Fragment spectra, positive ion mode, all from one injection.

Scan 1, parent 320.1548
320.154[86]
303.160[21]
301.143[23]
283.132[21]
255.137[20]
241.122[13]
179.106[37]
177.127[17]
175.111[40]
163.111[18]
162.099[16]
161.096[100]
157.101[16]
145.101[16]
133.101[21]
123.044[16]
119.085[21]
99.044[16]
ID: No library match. No confident formula. Small ions: 119.085 C9H11+, 99.044 C5H7O2+. Retention 4.3 min.

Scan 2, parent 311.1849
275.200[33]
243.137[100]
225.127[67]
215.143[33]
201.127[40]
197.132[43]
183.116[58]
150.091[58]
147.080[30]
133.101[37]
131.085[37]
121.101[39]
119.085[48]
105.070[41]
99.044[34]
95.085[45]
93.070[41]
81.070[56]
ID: Tentative composition C17H27O5+. Another ion of the same compound would help confirm this. (p = 0.84). Retention 4.0 min.
Fragment ions: m/z 81.070 C6H9+; m/z 93.070 C7H9+; m/z 95.085 C7H11+; m/z 99.044 C5H7O2+; m/z 105.070 C8H9+; m/z 119.085 C9H11+ (C8H16O5 lost); m/z 131.085 C10H11+ (C7H16O5 lost); m/z 133.101 C10H13+ (C7H14O5 lost); m/z 147.080 C10H11O+ (C7H16O4 lost); m/z 183.116 C14H15+ (C3H12O5 lost); m/z 197.132 C15H17+ (C2H10O5 lost); m/z 201.127 C14H17O+ (C3H10O4 lost); m/z 215.143 C15H19O+ (C2H8O4 lost); m/z 225.127 C16H17O+ (CH10O4 lost); m/z 243.137 C16H19O2+ (CH8O3 lost)

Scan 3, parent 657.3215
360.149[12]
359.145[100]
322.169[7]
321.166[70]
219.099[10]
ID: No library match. Ranked ion formulas (unconfirmed): C34H50NaO11+ (score 0.24, explains 100%). Retention 3.3 min.

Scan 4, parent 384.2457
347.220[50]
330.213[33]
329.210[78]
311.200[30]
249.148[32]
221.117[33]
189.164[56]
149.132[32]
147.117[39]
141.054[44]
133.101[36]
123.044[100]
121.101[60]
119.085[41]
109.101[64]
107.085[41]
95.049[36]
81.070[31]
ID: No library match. No confident formula. Small ions: 149.132 C11H17+, 147.117 C11H15+, 141.054 C7H9O3+, 133.101 C10H13+, 123.044 C7H7O2+, 119.085 C9H11+, 109.101 C8H13+, 107.085 C8H11+, 95.049 C6H7O+, 81.070 C6H9+. Retention 3.5 min.

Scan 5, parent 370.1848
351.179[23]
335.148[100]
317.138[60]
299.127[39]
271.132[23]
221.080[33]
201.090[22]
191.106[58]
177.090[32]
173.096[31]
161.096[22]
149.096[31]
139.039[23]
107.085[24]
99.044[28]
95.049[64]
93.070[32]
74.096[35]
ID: Tentative composition C18H28NO7+. (p = 0.86). Retention 3.6 min.
Fragment ions: m/z 74.096 C4H12N+; m/z 93.070 C7H9+; m/z 95.049 C6H7O+; m/z 99.044 C5H7O2+; m/z 107.085 C8H11+; m/z 139.039 C7H7O3+; m/z 149.096 C10H13O+; m/z 161.096 C11H13O+; m/z 173.096 C12H13O+ (C6H15NO6 lost); m/z 177.090 C11H13O2+ (C7H15NO5 lost); m/z 191.106 C12H15O2+ (C6H13NO5 lost); m/z 201.090 C13H13O2+ (C5H15NO5 lost); m/z 221.080 C12H13O4+ (C6H15NO3 lost); m/z 271.132 C17H19O3+ (CH9NO4 lost); m/z 299.127 C18H19O4+ (H9NO3 lost); m/z 317.138 C18H21O5+ (2 H2O + NH3 lost); m/z 335.148 C18H23O6+ (H2O + NH3 lost)

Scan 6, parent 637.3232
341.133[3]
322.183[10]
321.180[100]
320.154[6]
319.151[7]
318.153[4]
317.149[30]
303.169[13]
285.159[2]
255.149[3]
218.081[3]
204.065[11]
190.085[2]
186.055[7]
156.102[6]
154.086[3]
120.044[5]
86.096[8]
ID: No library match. No confident formula. Small ions: 156.102 C8H14NO2+, 86.096 C5H12N+. Retention 4.3 min.

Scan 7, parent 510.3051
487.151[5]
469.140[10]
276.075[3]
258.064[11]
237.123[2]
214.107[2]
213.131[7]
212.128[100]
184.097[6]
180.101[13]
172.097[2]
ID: Tentative composition C27H44NO8+. Another ion of the same compound would help confirm this. (p = 0.68). Retention 3.2 min.
Fragment ions: m/z 180.101 C10H14NO2+; m/z 184.097 C9H14NO3+; m/z 212.128 C11H18NO3+

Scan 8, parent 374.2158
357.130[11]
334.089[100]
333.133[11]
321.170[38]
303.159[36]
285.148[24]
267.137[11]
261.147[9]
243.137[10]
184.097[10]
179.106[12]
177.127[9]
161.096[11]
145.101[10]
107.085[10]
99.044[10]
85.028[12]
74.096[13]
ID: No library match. No confident formula. Small ions: 145.101 C11H13+, 107.085 C8H11+, 99.044 C5H7O2+, 85.028 C4H5O2+, 74.096 C4H12N+. Retention 3.3 min.

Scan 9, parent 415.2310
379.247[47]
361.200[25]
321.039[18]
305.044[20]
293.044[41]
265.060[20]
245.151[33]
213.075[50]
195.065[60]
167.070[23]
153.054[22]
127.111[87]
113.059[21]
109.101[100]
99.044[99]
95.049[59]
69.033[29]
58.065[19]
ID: Tentative composition C21H35O8+. (p = 0.79). Retention 3.6 min.
Fragment ions: m/z 69.033 C4H5O+; m/z 95.049 C6H7O+; m/z 99.044 C5H7O2+; m/z 109.101 C8H13+; m/z 113.059 C6H9O2+; m/z 127.111 C8H15O+; m/z 153.054 C8H9O3+; m/z 167.070 C9H11O3+; m/z 195.065 C10H11O4+; m/z 213.075 C10H13O5+; m/z 361.200 C21H29O5+ (3 H2O lost)

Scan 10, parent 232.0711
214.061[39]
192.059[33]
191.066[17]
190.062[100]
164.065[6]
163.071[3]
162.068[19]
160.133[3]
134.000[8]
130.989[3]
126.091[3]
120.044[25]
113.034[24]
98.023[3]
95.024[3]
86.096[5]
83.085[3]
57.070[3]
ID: C11H10N3O3+; most likely C11H9N3O3 as [M+H]+. No structure assigned. Retention 3.0 min.

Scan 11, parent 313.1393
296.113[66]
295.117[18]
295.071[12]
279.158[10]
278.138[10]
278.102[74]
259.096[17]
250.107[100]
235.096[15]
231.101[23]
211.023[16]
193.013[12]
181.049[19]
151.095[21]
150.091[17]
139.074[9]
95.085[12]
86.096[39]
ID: C14H21N2O6+; most likely C14H17NO6 as [M+NH4]+. No structure assigned. (p = 0.89). Retention 3.5 min.
Fragment ions: m/z 86.096 C5H12N+; m/z 95.085 C7H11+; m/z 139.074 C8H11O2+ (C6H10N2O4 lost); m/z 150.091 C9H12NO+ (C5H9NO5 lost); m/z 181.049 C9H9O4+ (C5H12N2O2 lost); m/z 211.023 C9H7O6+ (C5H14N2 lost); m/z 235.096 C13H15O4+ (CH6N2O2 lost); m/z 250.107 C13H16NO4+ (CH5NO2 lost); m/z 278.102 C14H16NO5+ (H2O + NH3 lost); m/z 296.113 C14H18NO6+ (NH3 lost)

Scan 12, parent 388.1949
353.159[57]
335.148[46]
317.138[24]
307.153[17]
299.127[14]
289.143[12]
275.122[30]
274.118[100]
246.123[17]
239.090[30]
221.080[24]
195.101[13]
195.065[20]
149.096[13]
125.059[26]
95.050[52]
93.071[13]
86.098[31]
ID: C18H30NO8+; most likely C18H26O8 as [M+NH4]+. No structure assigned. (p = 0.90). Retention 3.3 min.
Fragment ions: m/z 125.059 C7H9O2+; m/z 149.096 C10H13O+; m/z 195.065 C10H11O4+ (C8H19NO4 lost); m/z 195.101 C11H15O3+ (C7H15NO5 lost); m/z 239.090 C12H15O5+ (C6H15NO3 lost); m/z 289.143 C17H21O4+ (CH9NO4 lost); m/z 299.127 C18H19O4+ (H11NO4 lost); m/z 307.153 C17H23O5+ (CH7NO3 lost); m/z 317.138 C18H21O5+ (H9NO3 lost); m/z 335.148 C18H23O6+ (2 H2O + NH3 lost); m/z 353.159 C18H25O7+ (H2O + NH3 lost)

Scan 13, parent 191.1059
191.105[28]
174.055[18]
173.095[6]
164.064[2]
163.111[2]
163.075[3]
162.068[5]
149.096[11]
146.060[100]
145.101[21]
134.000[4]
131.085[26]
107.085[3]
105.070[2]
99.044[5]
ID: Composition C12H15O2+; not identified further. Retention 3.4 min.

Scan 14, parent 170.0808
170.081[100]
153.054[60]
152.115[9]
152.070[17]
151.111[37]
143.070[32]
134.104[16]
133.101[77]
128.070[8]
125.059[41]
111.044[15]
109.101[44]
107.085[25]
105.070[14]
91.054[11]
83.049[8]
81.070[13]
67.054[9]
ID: Composition C8H12NO3+; not identified further. Retention 3.7 min.

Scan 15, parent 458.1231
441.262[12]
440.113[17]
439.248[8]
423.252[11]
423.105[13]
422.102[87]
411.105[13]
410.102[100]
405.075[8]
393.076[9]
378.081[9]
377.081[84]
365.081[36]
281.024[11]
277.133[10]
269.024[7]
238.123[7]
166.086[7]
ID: Tentative composition C21H25NNaO7S+. Another ion of the same compound would help confirm this. (p = 0.52). Retention 3.8 min.
Fragment ions: m/z 166.086 C9H12NO2+; m/z 269.024 C13H10NaO3S+ (C8H15NO4 lost); m/z 281.024 C14H10NaO3S+ (C7H15NO4 lost); m/z 365.081 C19H18NaO4S+ (C2H7NO3 lost); m/z 410.102 C20H21NNaO5S+ (CH4O2 lost); m/z 440.113 C21H23NNaO6S+ (H2O lost)

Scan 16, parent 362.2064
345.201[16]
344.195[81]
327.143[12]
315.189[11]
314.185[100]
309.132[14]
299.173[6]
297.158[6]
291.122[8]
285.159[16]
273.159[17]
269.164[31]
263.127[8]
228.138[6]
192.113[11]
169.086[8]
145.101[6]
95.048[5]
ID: Tentative composition C19H28N3O4+. This scan alone may not settle the call. (p = 0.69). Retention 3.0 min.
Fragment ions: m/z 145.101 C11H13+; m/z 169.086 C9H13O3+ (C10H15N3O lost); m/z 192.113 C10H14N3O+ (C9H14O3 lost); m/z 228.138 C15H18NO+ (C4H10N2O3 lost); m/z 263.127 C15H19O4+ (C4H9N3 lost); m/z 269.164 C17H21N2O+ (C2H7NO3 lost); m/z 273.159 C16H21N2O2+ (C3H7NO2 lost); m/z 285.159 C17H21N2O2+ (C2H7NO2 lost); m/z 314.185 C18H24N3O2+ (CH4O2 lost); m/z 344.195 C19H26N3O3+ (H2O lost)

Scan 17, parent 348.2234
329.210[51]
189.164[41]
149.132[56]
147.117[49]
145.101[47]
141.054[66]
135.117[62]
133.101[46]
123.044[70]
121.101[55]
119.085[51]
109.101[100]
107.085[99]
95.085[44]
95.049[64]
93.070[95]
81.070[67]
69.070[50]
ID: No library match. No confident formula. Small ions: 147.117 C11H15+, 145.101 C11H13+, 141.054 C7H9O3+, 135.117 C10H15+, 133.101 C10H13+, 123.044 C7H7O2+, 119.085 C9H11+, 109.101 C8H13+, 107.085 C8H11+, 95.085 C7H11+, 95.049 C6H7O+, 93.070 C7H9+, 81.070 C6H9+, 69.070 C5H9+. Retention 4.2 min.

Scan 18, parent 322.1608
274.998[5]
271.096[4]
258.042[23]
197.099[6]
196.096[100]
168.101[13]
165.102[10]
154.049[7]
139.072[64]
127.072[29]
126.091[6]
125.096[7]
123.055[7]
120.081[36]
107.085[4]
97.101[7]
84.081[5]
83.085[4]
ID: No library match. No confident formula. Small ions: 154.049 C7H8NO3+, 126.091 C7H12NO+, 125.096 C8H13O+, 120.081 C8H10N+, 97.101 C7H13+. Often a marker: 120.081 (phenylalanine immonium); isomers are possible. Retention 2.8 min.

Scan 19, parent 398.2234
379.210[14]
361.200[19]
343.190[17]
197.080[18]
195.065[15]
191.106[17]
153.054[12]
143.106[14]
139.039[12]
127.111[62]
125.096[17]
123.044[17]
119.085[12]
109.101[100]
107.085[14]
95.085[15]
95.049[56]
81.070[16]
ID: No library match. No confident formula. Small ions: 153.054 C8H9O3+, 143.106 C8H15O2+, 139.039 C7H7O3+, 127.111 C8H15O+, 125.096 C8H13O+, 123.044 C7H7O2+, 119.085 C9H11+, 109.101 C8H13+, 107.085 C8H11+, 95.085 C7H11+, 95.049 C6H7O+, 81.070 C6H9+. Retention 3.6 min.

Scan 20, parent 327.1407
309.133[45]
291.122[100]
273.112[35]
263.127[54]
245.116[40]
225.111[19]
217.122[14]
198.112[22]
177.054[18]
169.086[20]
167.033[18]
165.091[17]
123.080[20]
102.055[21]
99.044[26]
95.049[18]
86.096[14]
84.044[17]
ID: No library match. No confident formula. Small ions: 169.086 C9H13O3+, 165.091 C10H13O2+, 123.080 C8H11O+, 102.055 C4H8NO2+, 99.044 C5H7O2+, 95.049 C6H7O+, 86.096 C5H12N+, 84.044 C4H6NO+. Often a marker: 84.044 (glutamate or glutamine fragment); isomers are possible. Retention 3.1 min.

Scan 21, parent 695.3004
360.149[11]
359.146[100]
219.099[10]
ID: Tentative composition C36H48NaO12+. Another ion of the same compound would help confirm this. (p = 0.67). Retention 3.8 min.
Fragment ions: m/z 219.099 C11H16NaO3+; m/z 359.146 C18H24NaO6+

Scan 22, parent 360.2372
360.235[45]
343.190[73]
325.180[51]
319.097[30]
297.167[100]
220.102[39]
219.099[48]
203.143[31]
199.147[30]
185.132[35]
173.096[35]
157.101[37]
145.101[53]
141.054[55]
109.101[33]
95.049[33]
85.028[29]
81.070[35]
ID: Tentative composition C18H34NO6+. Another ion of the same compound would help confirm this. (p = 0.84). Retention 3.5 min.
Fragment ions: m/z 81.070 C6H9+; m/z 85.028 C4H5O2+; m/z 95.049 C6H7O+; m/z 109.101 C8H13+; m/z 141.054 C7H9O3+; m/z 145.101 C11H13+; m/z 157.101 C12H13+; m/z 173.096 C12H13O+ (C6H21NO5 lost); m/z 185.132 C14H17+ (C4H17NO6 lost); m/z 199.147 C15H19+ (C3H15NO6 lost); m/z 360.235 C18H34NO6+ precursor

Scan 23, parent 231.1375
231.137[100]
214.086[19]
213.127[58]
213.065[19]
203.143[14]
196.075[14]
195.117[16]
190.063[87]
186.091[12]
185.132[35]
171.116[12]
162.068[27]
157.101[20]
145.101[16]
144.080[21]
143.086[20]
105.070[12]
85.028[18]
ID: Composition C15H19O2+; not identified further. (p = 1.00). Retention 3.1 min.
Fragment ions: m/z 85.028 C4H5O2+ (C11H14 lost); m/z 105.070 C8H9+ (C7H10O2 lost); m/z 143.086 C11H11+ (C4H8O2 lost); m/z 145.101 C11H13+ (C4H6O2 lost); m/z 157.101 C12H13+ (C3H6O2 lost); m/z 162.068 C10H10O2+•; m/z 171.116 C13H15+ (C2H4O2 lost); m/z 185.132 C14H17+ (CH2O2 lost); m/z 195.117 C15H15+ (2 H2O lost); m/z 203.143 C14H19O+ (CO lost); m/z 213.127 C15H17O+ (H2O lost); m/z 231.137 C15H19O2+ precursor

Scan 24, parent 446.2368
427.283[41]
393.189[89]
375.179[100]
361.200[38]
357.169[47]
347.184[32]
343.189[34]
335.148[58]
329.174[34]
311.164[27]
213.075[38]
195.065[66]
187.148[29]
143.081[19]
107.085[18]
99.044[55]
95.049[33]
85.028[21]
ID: Tentative composition C21H36NO9+. Another ion of the same compound would help confirm this. (p = 0.52). Retention 4.3 min.
Fragment ions: m/z 85.028 C4H5O2+; m/z 95.049 C6H7O+; m/z 99.044 C5H7O2+; m/z 107.085 C8H11+; m/z 187.148 C14H19+; m/z 195.065 C10H11O4+; m/z 213.075 C10H13O5+; m/z 311.164 C20H23O3+ (CH13NO6 lost); m/z 329.174 C20H25O4+ (CH11NO5 lost); m/z 335.148 C18H23O6+ (C3H13NO3 lost); m/z 347.184 C20H27O5+ (CH9NO4 lost); m/z 357.169 C21H25O5+ (H11NO4 lost); m/z 375.179 C21H27O6+ (H9NO3 lost); m/z 393.189 C21H29O7+ (2 H2O + NH3 lost)

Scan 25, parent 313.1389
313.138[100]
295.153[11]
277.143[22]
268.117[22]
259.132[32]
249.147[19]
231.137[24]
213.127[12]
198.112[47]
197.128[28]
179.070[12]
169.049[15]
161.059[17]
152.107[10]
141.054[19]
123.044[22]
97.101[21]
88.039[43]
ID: C14H21N2O6+; most likely C14H20N2O6 as [M+H]+. No structure assigned. (p = 0.81). Retention 2.9 min.
Fragment ions: m/z 88.039 C3H6NO2+; m/z 97.101 C7H13+; m/z 123.044 C7H7O2+ (C7H14N2O4 lost); m/z 141.054 C7H9O3+ (C7H12N2O3 lost); m/z 152.107 C9H14NO+ (C5H7NO5 lost); m/z 161.059 C10H9O2+ (C4H12N2O4 lost); m/z 169.049 C8H9O4+ (C6H12N2O2 lost); m/z 179.070 C10H11O3+ (C4H10N2O3 lost); m/z 197.128 C10H17N2O2+ (C4H4O4 lost); m/z 198.112 C10H16NO3+ (C4H5NO3 lost); m/z 268.117 C13H18NO5+ (CH3NO lost); m/z 313.138 C14H21N2O6+ precursor

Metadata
Organism: Alternaria
Acquired on: Q Exactive
Material: fungal culture extract
Time: 3 weeks
Extract: ethyl acetate
Method: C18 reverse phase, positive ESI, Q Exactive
Title: Chemical and Genetic Fungal Diversity
